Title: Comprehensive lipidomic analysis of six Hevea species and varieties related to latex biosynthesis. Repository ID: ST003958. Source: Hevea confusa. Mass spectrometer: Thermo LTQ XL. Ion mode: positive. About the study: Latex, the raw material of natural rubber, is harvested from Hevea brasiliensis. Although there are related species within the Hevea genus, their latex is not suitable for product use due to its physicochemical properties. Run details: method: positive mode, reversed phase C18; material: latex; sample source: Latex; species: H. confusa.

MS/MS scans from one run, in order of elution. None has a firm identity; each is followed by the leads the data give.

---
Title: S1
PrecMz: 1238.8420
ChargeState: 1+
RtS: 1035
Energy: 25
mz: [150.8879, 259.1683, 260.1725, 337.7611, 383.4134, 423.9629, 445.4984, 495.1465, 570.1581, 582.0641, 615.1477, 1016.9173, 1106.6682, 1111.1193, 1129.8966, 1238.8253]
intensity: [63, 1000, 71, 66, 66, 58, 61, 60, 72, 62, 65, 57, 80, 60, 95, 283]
assignment: [null, "C17H23O2+", null, null, null, null, null, null, null, null, null, null, null, null, null, "C63H113N11NaO12+ precursor"]
Result: Tentative composition C63H113N11NaO12+.
Candidates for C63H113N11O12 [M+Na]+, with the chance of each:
- Alisporivir, CC=CCC(C)C(O)C1C(=O)NC(CC)C(=O)N(C)C(C)C(=O)N(CC)C(C(C)C)C(=O)NC(C(C)C)C(=O)N(C)C(CC(C)C)C(=O)NC(C)C(=O)NC(C)C(=O)N(C)C(CC(C)C)C(=O)N(C)C(CC(C)C)C(=O)N(C)C(C(C)C)C(=O)N1C, p=30%
- CC=CCC(C)C(O)C1C(=O)NC(CC)C(=O)N(C)C(C)C(=O)N(C)C(CC(C)C)C(=O)NC(C(C)C)C(=O)N(C)C(CC(C)C)C(=O)NC(C)C(=O)NC(C)C(=O)N(C)C(CC(C)C)C(=O)N(C)C(CC(C)C)C(=O)N(C)C(C(C)C)C(=O)N1C, p=3%
- something else, p=67%

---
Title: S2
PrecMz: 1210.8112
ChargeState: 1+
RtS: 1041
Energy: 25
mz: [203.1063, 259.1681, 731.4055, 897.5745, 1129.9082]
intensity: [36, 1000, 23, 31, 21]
assignment: [null, "C17H23O2+", null, null, null]
Result: Tentative composition C61H109N11NaO12+. This scan alone may not settle the call.
Candidates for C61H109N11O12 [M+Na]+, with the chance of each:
- Cyclosporin B, CC=CCC(C)C(O)C1C(=O)NC(C)C(=O)N(C)CC(=O)N(C)C(CC(C)C)C(=O)NC(C(C)C)C(=O)N(C)C(CC(C)C)C(=O)NC(C)C(=O)NC(C)C(=O)N(C)C(CC(C)C)C(=O)N(C)C(CC(C)C)C(=O)N(C)C(C(C)C)C(=O)N1C, p=14%
- Cyclosporin E, CC=CCC(C)C(O)C1C(=O)NC(CC)C(=O)N(C)CC(=O)N(C)C(CC(C)C)C(=O)NC(C(C)C)C(=O)N(C)C(CC(C)C)C(=O)NC(C)C(=O)NC(C)C(=O)N(C)C(CC(C)C)C(=O)N(C)C(CC(C)C)C(=O)NC(C(C)C)C(=O)N1C, p=5%
- cyclosporin A metabolite M21, CC=CCC(C)C(O)C1C(=O)NC(CC)C(=O)N(C)CC(=O)NC(CC(C)C)C(=O)NC(C(C)C)C(=O)N(C)C(CC(C)C)C(=O)NC(C)C(=O)NC(C)C(=O)N(C)C(CC(C)C)C(=O)N(C)C(CC(C)C)C(=O)N(C)C(C(C)C)C(=O)N1C, p=3%
- something else, p=78%

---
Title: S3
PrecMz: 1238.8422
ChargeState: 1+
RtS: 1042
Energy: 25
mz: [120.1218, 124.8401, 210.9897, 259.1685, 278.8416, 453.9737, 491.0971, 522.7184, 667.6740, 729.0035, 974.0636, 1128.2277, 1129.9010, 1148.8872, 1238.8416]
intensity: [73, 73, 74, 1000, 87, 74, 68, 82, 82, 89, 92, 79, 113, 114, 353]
assignment: [null, null, null, "C17H23O2+", null, null, null, null, null, null, null, null, null, null, "C63H113N11NaO12+ precursor"]
Result: Tentative composition C63H113N11NaO12+.
Candidates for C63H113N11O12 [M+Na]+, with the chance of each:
- Alisporivir, CC=CCC(C)C(O)C1C(=O)NC(CC)C(=O)N(C)C(C)C(=O)N(CC)C(C(C)C)C(=O)NC(C(C)C)C(=O)N(C)C(CC(C)C)C(=O)NC(C)C(=O)NC(C)C(=O)N(C)C(CC(C)C)C(=O)N(C)C(CC(C)C)C(=O)N(C)C(C(C)C)C(=O)N1C, p=30%
- CC=CCC(C)C(O)C1C(=O)NC(CC)C(=O)N(C)C(C)C(=O)N(C)C(CC(C)C)C(=O)NC(C(C)C)C(=O)N(C)C(CC(C)C)C(=O)NC(C)C(=O)NC(C)C(=O)N(C)C(CC(C)C)C(=O)N(C)C(CC(C)C)C(=O)N(C)C(C(C)C)C(=O)N1C, p=3%
- something else, p=67%

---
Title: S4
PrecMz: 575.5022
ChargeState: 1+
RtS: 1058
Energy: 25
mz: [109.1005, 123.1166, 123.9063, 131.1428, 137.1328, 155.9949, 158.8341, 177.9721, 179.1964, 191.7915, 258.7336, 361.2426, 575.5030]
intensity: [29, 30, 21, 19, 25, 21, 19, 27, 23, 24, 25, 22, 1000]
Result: Tentative composition C37H67O4+.

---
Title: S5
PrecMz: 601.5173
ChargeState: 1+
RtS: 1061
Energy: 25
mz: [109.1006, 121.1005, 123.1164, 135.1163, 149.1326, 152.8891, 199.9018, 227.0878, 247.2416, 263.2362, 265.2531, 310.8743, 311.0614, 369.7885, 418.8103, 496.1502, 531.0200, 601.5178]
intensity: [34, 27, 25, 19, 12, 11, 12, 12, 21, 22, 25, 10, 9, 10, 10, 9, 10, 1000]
assignment: ["C8H13+", "C9H13+", "C9H15+", "C10H15+", "C11H17+", null, null, null, "C18H31+", "C18H31O+", null, null, null, null, null, null, null, "C39H69O4+ precursor"]
Result: Tentative composition C39H69O4+.

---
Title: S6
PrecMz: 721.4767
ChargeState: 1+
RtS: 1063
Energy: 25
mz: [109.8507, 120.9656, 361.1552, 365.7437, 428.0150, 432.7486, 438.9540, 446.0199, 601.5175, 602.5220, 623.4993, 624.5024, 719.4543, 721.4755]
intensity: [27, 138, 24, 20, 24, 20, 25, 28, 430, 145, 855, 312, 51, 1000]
assignment: [null, null, null, null, null, null, null, null, null, null, "C39H68NaO4+ (loss of H3PO4)", null, null, "C39H71NaO8P+ precursor"]
Result: Tentatively the lipid PA 36:3 (C39H71O8P, [M+Na]+).

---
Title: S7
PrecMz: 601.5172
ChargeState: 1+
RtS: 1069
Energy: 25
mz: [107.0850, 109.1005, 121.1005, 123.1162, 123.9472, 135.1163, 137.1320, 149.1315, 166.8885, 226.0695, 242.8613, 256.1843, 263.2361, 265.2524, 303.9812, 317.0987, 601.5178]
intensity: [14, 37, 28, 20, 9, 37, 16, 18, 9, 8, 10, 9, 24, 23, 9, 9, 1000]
assignment: ["C8H11+", "C8H13+", "C9H13+", "C9H15+", null, "C10H15+", "C10H17+", "C11H17+", null, null, null, null, "C18H31O+", null, null, null, "C39H69O4+ precursor"]
Result: Tentative composition C39H69O4+.

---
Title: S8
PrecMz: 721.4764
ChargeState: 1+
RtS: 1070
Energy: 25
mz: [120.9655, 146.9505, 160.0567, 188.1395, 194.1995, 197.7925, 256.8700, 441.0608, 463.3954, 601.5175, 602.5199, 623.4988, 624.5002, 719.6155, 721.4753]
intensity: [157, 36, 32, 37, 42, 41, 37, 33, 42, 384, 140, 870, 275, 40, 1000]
assignment: [null, null, null, null, null, null, null, null, null, null, null, "C39H68NaO4+ (loss of H3PO4)", null, null, "C39H71NaO8P+ precursor"]
Result: C39H71NaO8P+; most likely C39H71O8P as [M+Na]+. No structure assigned. This scan alone may not settle the call.
